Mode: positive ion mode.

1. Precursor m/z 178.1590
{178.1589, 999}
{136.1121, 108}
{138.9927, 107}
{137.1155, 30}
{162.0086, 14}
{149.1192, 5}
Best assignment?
Likely formula C12H19N ([M+H]+, ion C12H20N+). RT 11.8 min.

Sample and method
Study organism: Mammalia
Acquired on: Q Exactive
Preparation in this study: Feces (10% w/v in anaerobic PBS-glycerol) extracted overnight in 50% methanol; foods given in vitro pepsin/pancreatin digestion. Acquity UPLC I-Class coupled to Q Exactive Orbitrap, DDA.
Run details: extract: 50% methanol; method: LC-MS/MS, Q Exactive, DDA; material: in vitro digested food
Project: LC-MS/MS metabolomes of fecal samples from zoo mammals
